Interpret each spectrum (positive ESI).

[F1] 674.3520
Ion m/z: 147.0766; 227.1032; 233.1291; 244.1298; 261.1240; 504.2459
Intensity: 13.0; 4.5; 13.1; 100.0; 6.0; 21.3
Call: Tentatively CC(N)C(=O)NC(C(=O)N1CCCC1C(=O)NC(Cc1ccc(O)cc1)C(=O)N1CCCC1C(=O)NC(CCC(N)=O)C(=O)O)C(C)C or a related isomer (C32H47N7O9, [M+H]+). RT 200 s.
Structure candidates for C32H47N7O9 [M+H]+, most likely first: CC(N)C(=O)NC(C(=O)N1CCCC1C(=O)NC(Cc1ccc(O)cc1)C(=O)N1CCCC1C(=O)NC(CCC(N)=O)C(=O)O)C(C)C, p=0.52; other, p=0.48
Annotated peaks: 147.0766: C5H11N2O3+; 233.1291: C13H17N2O2+; 261.1240: C14H17N2O3+; 504.2459: C24H34N5O7+

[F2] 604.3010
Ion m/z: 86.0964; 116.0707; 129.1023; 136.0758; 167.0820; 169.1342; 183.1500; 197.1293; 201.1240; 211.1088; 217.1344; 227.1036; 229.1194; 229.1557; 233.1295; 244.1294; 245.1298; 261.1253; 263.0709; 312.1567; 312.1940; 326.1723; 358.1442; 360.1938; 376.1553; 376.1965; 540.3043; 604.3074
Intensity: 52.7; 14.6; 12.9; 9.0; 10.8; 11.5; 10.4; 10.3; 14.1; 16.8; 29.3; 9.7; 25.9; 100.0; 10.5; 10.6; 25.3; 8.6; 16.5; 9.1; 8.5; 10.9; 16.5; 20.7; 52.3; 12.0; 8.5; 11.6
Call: Tentatively beta-casochemotide-1, CC(C)C(NC(=O)C1CCCN1C(=O)C(N)Cc1ccc(O)cc1)C(=O)NC(CCC(=O)O)C(=O)N1CCCC1C(=O)O or a related isomer (C29H41N5O9, [M+H]+). This scan alone may not settle the call. RT 203 s.
Structure candidates for C29H41N5O9 [M+H]+, most likely first: beta-casochemotide-1, CC(C)C(NC(=O)C1CCCN1C(=O)C(N)Cc1ccc(O)cc1)C(=O)NC(CCC(=O)O)C(=O)N1CCCC1C(=O)O, p=0.63; other, p=0.37
Annotated peaks: 86.0964: C5H12N+; 116.0707: C5H10NO2+; 129.1023: C6H13N2O+; 136.0758: C8H10NO+; 167.0820: C8H11N2O2+; 169.1342: C9H17N2O+; 183.1500: C10H19N2O+; 197.1293: C10H17N2O2+; 201.1240: C9H17N2O3+; 217.1344: C13H17N2O+; 227.1036: C10H15N2O4+; 229.1194: C10H17N2O4+; 229.1557: C11H21N2O3+; 233.1295: C13H17N2O2+; 244.1294: C10H18N3O4+; 263.0709: C17H11O3+; 326.1723: C15H24N3O5+

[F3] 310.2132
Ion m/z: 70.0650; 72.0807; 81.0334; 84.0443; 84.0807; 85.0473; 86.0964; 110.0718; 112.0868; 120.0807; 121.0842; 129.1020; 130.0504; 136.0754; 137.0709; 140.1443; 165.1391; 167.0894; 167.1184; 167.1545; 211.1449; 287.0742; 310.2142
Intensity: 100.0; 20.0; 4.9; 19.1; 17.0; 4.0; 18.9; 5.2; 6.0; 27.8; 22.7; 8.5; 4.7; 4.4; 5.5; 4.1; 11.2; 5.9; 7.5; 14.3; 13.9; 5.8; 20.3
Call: Best ion formula, uncertain: C16H28N3O3+. RT 203 s.
Annotated peaks: 70.0650: C4H8N+; 72.0807: C4H10N+; 81.0334: C5H5O+; 84.0443: C4H6NO+; 84.0807: C5H10N+; 86.0964: C5H12N+; 110.0718: C5H8N3+; 112.0868: C5H10N3+; 120.0807: C8H10N+; 129.1020: C6H13N2O+; 130.0504: C5H8NO3+; 136.0754: C8H10NO+; 137.0709: C7H9N2O+; 140.1443: C9H18N+; 165.1391: C10H17N2+; 167.1184: C9H15N2O+; 167.1545: C10H19N2+; 211.1449: C11H19N2O2+; 310.2142: precursor

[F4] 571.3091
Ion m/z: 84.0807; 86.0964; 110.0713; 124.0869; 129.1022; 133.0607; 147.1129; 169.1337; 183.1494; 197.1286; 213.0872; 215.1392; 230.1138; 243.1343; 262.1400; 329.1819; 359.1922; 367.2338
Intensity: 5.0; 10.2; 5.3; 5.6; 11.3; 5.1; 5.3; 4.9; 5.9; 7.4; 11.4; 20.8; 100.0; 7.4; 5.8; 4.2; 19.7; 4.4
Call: Best ion formula, uncertain: C25H43N6O9+. RT 205 s.
Annotated peaks: 84.0807: C5H10N+; 86.0964: C5H12N+; 110.0713: C5H8N3+; 124.0869: C6H10N3+; 129.1022: C6H13N2O+; 133.0607: C4H9N2O3+; 147.1129: C6H15N2O2+; 169.1337: C9H17N2O+; 183.1494: C10H19N2O+; 197.1286: C10H17N2O2+; 213.0872: C9H13N2O4+; 215.1392: C10H19N2O3+; 230.1138: C9H16N3O4+; 262.1400: C10H20N3O5+; 359.1922: C15H27N4O6+

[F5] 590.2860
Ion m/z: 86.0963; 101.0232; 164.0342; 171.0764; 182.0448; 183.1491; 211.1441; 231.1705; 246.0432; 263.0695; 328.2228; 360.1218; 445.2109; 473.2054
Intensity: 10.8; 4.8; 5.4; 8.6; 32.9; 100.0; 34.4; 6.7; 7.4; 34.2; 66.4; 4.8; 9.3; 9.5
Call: Small ions: 171.0764 C7H11N2O3+, 86.0963 C5H12N+. No formula scored well. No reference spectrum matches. RT 205 s.

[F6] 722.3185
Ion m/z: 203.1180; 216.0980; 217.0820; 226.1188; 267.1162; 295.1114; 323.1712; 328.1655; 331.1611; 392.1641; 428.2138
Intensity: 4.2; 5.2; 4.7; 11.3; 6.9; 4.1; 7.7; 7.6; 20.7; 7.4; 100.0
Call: Best ion formula, uncertain: C32H48N7O10S+. RT 206 s.
Structure candidates for C32H47N7O10S [M+H]+, most likely first: CS(=O)CCC(N)C(=O)NC(Cc1ccccc1)C(=O)N1CCCC1C(=O)N1CCCC1C(=O)NC(CCC(N)=O)C(=O)NC(CO)C(=O)O (in silico), p=0.10; other, p=0.90
Annotated peaks: 203.1180: C12H15N2O+; 216.0980: C8H14N3O4+; 217.0820: C8H13N2O5+; 226.1188: C10H16N3O3+; 428.2138: C18H30N5O7+

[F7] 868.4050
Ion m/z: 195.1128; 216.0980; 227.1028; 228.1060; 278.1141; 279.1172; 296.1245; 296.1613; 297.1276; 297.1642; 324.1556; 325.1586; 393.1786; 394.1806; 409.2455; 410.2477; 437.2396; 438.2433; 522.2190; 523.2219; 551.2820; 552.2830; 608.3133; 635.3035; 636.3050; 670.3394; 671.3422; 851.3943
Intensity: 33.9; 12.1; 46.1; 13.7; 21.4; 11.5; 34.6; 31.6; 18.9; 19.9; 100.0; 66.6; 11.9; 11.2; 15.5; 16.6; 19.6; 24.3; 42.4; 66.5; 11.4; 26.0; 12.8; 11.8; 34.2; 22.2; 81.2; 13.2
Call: Best ion formula, uncertain: C37H58N9O15+. This scan alone may not settle the call. RT 207 s.
Annotated peaks: 195.1128: C10H15N2O2+; 216.0980: C8H14N3O4+; 227.1028: C10H15N2O4+; 523.2219: C15H35N6O14+; 636.3050: C21H46N7O15+; 671.3422: C33H47N6O9+

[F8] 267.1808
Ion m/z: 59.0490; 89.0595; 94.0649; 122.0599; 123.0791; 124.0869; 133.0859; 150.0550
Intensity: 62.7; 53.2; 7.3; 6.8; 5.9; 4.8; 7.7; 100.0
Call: Likely formula C12H26O6 ([M+H]+, ion C12H27O6+). RT 207 s.
Annotated peaks: 59.0490: C3H7O+; 89.0595: C4H9O2+

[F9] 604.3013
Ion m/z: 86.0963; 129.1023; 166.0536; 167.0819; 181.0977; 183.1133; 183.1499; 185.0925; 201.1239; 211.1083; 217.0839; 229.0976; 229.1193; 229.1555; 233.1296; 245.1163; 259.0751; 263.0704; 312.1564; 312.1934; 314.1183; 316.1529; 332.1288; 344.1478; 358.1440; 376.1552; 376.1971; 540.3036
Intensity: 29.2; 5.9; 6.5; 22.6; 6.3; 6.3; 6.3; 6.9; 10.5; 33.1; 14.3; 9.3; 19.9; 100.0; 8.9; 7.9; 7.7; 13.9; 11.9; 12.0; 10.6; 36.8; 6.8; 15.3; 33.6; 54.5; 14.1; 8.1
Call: Small ions: 167.0819 C8H11N2O2+, 129.1023 C6H13N2O+, 86.0963 C5H12N+. Possible markers: 86.0963 (leucine or isoleucine immonium). No formula scored well. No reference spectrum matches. RT 208 s.

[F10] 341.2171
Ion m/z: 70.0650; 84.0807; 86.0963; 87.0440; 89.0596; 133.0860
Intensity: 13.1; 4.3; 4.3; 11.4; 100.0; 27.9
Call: Small ions: 89.0596 C4H9O2+, 87.0440 C4H7O2+, 70.0650 C4H8N+. Possible markers: 89.0596 (polyethylene glycol unit). No formula scored well. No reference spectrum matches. RT 209 s.

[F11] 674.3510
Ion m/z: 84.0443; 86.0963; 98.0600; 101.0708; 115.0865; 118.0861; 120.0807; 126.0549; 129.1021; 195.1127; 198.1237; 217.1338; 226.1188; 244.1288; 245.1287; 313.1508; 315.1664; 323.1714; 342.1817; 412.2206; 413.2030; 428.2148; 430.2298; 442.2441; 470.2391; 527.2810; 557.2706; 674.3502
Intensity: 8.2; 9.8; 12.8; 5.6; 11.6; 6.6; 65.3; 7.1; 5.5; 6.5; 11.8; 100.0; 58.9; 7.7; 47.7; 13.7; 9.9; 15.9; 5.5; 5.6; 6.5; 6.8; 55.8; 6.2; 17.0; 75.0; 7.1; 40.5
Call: Likely CC(C)C(NC(=O)C(CO)NC(=O)C(CCC(N)=O)NC(=O)C1CCCN1C(=O)C1CCCN1C(=O)C(N)Cc1ccccc1)C(=O)O or a close isomer (C32H47N7O9, [M+H]+). RT 216 s.
Structure candidates for C32H47N7O9 [M+H]+, most likely first: CC(C)C(NC(=O)C(CO)NC(=O)C(CCC(N)=O)NC(=O)C1CCCN1C(=O)C1CCCN1C(=O)C(N)Cc1ccccc1)C(=O)O, p=0.74; other, p=0.26
Annotated peaks: 84.0443: C4H6NO+; 86.0963: C5H12N+; 98.0600: C5H8NO+; 101.0708: C4H9N2O+; 115.0865: C5H11N2O+; 118.0861: C5H12NO2+; 120.0807: C8H10N+; 126.0549: C6H8NO2+; 129.1021: C6H13N2O+; 195.1127: C10H15N2O2+; 198.1237: C9H16N3O2+; 217.1338: C13H17N2O+; 226.1188: C10H16N3O3+; 244.1288: C10H18N3O4+; 245.1287: C14H17N2O2+; 342.1817: C19H24N3O3+; 413.2030: C18H29N4O7+; 428.2148: C18H30N5O7+; 430.2298: C18H32N5O7+; 527.2810: C23H39N6O8+; 557.2706: C27H37N6O7+; 674.3502: precursor

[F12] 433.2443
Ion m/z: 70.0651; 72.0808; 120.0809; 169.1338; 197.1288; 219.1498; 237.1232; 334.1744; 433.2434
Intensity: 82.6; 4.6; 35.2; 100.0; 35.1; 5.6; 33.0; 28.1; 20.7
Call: Likely formula C20H34N4O5 ([M+Na]+, ion C20H34N4NaO5+). This scan alone may not settle the call. RT 218 s.
Annotated peaks: 70.0651: C4H8N+; 72.0808: C4H10N+; 120.0809: C8H10N+; 169.1338: C9H17N2O+; 197.1288: C10H17N2O2+; 219.1498: C13H19N2O+; 237.1232: C12H17N2O3+; 334.1744: C15H25N3NaO4+; 433.2434: precursor

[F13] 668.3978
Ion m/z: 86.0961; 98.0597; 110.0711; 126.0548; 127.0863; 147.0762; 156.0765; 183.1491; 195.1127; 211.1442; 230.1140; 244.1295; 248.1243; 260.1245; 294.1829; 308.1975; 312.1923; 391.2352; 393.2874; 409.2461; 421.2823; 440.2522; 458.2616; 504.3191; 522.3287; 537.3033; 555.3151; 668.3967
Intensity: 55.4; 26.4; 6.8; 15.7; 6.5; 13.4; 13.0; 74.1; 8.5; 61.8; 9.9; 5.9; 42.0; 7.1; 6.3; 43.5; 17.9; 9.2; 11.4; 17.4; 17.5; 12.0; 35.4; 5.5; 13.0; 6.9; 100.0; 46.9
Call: Tentatively CCC(C)C(N)C(=O)N1CCCC1C(=O)N1CCCC1C(=O)NC(CC(C)C)C(=O)NC(C(=O)NC(CCC(N)=O)C(=O)O)C(C)O or a related isomer (C31H53N7O9, [M+H]+). RT 220 s.
Structure candidates for C31H53N7O9 [M+H]+, most likely first: CCC(C)C(N)C(=O)N1CCCC1C(=O)N1CCCC1C(=O)NC(CC(C)C)C(=O)NC(C(=O)NC(CCC(N)=O)C(=O)O)C(C)O, p=0.24; other, p=0.76
Annotated peaks: 86.0961: C5H12N+; 98.0597: C5H8NO+; 110.0711: C5H8N3+; 126.0548: C6H8NO2+; 127.0863: C6H11N2O+; 147.0762: C5H11N2O3+; 156.0765: C6H10N3O2+; 183.1491: C10H19N2O+; 195.1127: C10H15N2O2+; 211.1442: C11H19N2O2+; 244.1295: C10H18N3O4+; 248.1243: C9H18N3O5+; 308.1975: C16H26N3O3+; 391.2352: C20H31N4O4+; 421.2823: C22H37N4O4+; 458.2616: C20H36N5O7+; 522.3287: C26H44N5O6+; 537.3033: C25H41N6O7+; 555.3151: C25H43N6O8+; 668.3967: precursor

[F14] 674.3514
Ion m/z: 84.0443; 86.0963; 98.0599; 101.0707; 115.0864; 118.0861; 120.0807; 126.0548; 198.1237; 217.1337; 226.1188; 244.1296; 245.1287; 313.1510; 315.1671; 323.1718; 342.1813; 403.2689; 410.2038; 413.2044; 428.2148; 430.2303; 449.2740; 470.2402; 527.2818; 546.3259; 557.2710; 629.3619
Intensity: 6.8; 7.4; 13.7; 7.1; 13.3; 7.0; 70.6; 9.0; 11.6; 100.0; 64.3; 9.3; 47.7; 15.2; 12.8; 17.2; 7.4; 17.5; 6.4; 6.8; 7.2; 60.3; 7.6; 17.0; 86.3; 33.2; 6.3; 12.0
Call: Likely CC(C)C(NC(=O)C(CO)NC(=O)C(CCC(N)=O)NC(=O)C1CCCN1C(=O)C1CCCN1C(=O)C(N)Cc1ccccc1)C(=O)O or a close isomer (C32H47N7O9, [M+H]+). RT 220 s.
Structure candidates for C32H47N7O9 [M+H]+, most likely first: CC(C)C(NC(=O)C(CO)NC(=O)C(CCC(N)=O)NC(=O)C1CCCN1C(=O)C1CCCN1C(=O)C(N)Cc1ccccc1)C(=O)O, p=0.74; other, p=0.26
Annotated peaks: 84.0443: C4H6NO+; 86.0963: C5H12N+; 98.0599: C5H8NO+; 101.0707: C4H9N2O+; 115.0864: C5H11N2O+; 118.0861: C5H12NO2+; 120.0807: C8H10N+; 126.0548: C6H8NO2+; 198.1237: C9H16N3O2+; 217.1337: C13H17N2O+; 226.1188: C10H16N3O3+; 245.1287: C14H17N2O2+; 313.1510: C13H21N4O5+; 315.1671: C13H23N4O5+; 323.1718: C15H23N4O4+; 342.1813: C19H24N3O3+; 410.2038: C18H28N5O6+; 413.2044: C18H29N4O7+; 428.2148: C18H30N5O7+; 430.2303: C18H32N5O7+; 527.2818: C23H39N6O8+; 557.2710: C27H37N6O7+

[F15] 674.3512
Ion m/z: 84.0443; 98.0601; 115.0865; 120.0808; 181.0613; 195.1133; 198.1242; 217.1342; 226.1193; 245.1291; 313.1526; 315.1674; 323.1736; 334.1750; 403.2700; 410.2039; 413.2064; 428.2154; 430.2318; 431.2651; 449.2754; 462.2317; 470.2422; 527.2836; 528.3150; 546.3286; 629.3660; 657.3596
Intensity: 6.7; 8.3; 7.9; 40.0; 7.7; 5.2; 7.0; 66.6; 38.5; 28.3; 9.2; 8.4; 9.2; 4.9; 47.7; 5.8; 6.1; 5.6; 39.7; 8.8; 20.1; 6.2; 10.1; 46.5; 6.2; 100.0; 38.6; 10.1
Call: Likely CC(C)C(NC(=O)C(CO)NC(=O)C(CCC(N)=O)NC(=O)C1CCCN1C(=O)C1CCCN1C(=O)C(N)Cc1ccccc1)C(=O)O or a close isomer (C32H47N7O9, [M+H]+). RT 225 s.
Structure candidates for C32H47N7O9 [M+H]+, most likely first: CC(C)C(NC(=O)C(CO)NC(=O)C(CCC(N)=O)NC(=O)C1CCCN1C(=O)C1CCCN1C(=O)C(N)Cc1ccccc1)C(=O)O, p=0.75; other, p=0.25
Annotated peaks: 84.0443: C4H6NO+; 98.0601: C5H8NO+; 115.0865: C5H11N2O+; 120.0808: C8H10N+; 181.0613: C8H9N2O3+; 195.1133: C10H15N2O2+; 198.1242: C9H16N3O2+; 217.1342: C13H17N2O+; 226.1193: C10H16N3O3+; 245.1291: C14H17N2O2+; 315.1674: C13H23N4O5+; 410.2039: C18H28N5O6+; 413.2064: C23H29N2O5+; 428.2154: C18H30N5O7+; 462.2317: C17H32N7O8+; 527.2836: C23H39N6O8+; 546.3286: C28H44N5O6+

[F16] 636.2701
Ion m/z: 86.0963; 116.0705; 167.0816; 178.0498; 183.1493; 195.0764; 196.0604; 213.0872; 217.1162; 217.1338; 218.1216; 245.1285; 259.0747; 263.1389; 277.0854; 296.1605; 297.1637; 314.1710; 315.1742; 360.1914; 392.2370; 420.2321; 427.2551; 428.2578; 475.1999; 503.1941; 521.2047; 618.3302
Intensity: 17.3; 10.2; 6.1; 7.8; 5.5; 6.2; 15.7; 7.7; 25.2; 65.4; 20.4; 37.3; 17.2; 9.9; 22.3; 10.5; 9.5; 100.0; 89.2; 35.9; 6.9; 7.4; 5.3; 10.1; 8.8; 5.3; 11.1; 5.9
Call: Likely formula C29H41N5O9S ([M+H]+, ion C29H42N5O9S+). RT 228 s.
Annotated peaks: 86.0963: C5H12N+; 116.0705: C5H10NO2+; 167.0816: C8H11N2O2+; 178.0498: C9H8NO3+; 183.1493: C10H19N2O+; 195.0764: C9H11N2O3+; 196.0604: C9H10NO4+; 213.0872: C9H13N2O4+; 217.1338: C13H17N2O+; 218.1216: C10H20NO2S+; 245.1285: C14H17N2O2+; 263.1389: C14H19N2O3+; 296.1605: C14H22N3O4+; 314.1710: C14H24N3O5+; 392.2370: C21H34N3O2S+; 420.2321: C22H34N3O3S+; 427.2551: C20H35N4O6+; 428.2578: C21H38N3O4S+

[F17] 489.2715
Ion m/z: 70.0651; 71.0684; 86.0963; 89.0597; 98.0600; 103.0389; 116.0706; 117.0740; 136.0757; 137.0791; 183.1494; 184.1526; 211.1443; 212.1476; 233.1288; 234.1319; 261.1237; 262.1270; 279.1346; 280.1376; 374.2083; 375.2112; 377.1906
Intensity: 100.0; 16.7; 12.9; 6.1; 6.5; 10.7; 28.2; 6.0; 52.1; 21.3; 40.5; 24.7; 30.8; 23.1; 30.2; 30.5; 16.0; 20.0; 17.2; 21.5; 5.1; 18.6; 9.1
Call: Tentatively CC(C)CC(N)C(=O)N1CCCC1C(=O)NC(Cc1ccc(O)cc1)C(=O)N1CCCC1C(=O)O or a related isomer (C25H36N4O6, [M+H]+). RT 230 s.
Annotated peaks: 70.0651: C4H8N+; 86.0963: C5H12N+; 98.0600: C5H8NO+; 103.0389: C4H7O3+; 116.0706: C5H10NO2+; 136.0757: C8H10NO+; 183.1494: C10H19N2O+; 211.1443: C11H19N2O2+; 233.1288: C13H17N2O2+; 261.1237: C14H17N2O3+; 279.1346: C14H19N2O4+; 374.2083: C20H28N3O4+

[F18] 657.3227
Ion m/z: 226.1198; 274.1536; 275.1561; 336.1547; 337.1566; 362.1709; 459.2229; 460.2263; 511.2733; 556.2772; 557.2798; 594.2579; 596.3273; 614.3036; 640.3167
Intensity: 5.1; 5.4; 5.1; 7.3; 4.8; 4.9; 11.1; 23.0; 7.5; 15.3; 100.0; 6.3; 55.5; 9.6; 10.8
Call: Likely formula C30H46N6O9 ([M+Na]+, ion C30H46N6NaO9+). Likely class: Polypeptides. This scan alone may not settle the call. RT 230 s.
Structure candidates for C30H46N6O9 [M+Na]+, most likely first: CC(C)CC(NC(=O)C1CCCN1C(=O)C1CCC(=O)N1)C(=O)N1CCCC1C(=O)N1CCCC1C(=O)NC(C(=O)O)C(C)O (in silico), p=0.10; CCC(C)C(NC(=O)C1CCCN1C(=O)C1CCC(=O)N1)C(=O)N1CCCC1C(=O)N1CCCC1C(=O)NC(C(=O)O)C(C)O (in silico), p=0.06; other, p=0.84
Annotated peaks: 274.1536: C13H21N3NaO2+; 362.1709: C18H24N3O5+; 460.2263: C18H35N3NaO9+; 511.2733: C22H40N4NaO8+; 556.2772: C28H38N5O7+; 557.2798: C26H40N5NaO7+•; 640.3167: C30H45N6NaO8+•

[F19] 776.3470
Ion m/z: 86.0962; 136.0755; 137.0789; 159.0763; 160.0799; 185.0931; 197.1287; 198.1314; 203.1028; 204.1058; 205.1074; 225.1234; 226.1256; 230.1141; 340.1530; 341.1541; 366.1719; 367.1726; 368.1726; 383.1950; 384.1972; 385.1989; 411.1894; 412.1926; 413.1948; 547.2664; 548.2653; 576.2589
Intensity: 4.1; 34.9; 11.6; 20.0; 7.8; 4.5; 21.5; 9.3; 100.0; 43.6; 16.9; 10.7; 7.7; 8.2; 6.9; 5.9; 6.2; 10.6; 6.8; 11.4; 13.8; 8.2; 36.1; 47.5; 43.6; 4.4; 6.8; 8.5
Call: Likely formula C35H49N7O13 ([M+H]+, ion C35H50N7O13+). RT 230 s.
Annotated peaks: 86.0962: C5H12N+; 136.0755: C8H10NO+; 159.0763: C6H11N2O3+; 185.0931: C8H13N2O3+; 197.1287: C10H17N2O2+; 203.1028: C8H15N2O4+; 225.1234: C11H17N2O3+; 368.1726: C19H22N5O3+; 385.1989: C19H25N6O3+

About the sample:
Organism: Escherichia coli
Instrument: Orbitrap ID-X
Method: Orbitrap ID-X LC-MS/MS
Extract: XAD resin
Project: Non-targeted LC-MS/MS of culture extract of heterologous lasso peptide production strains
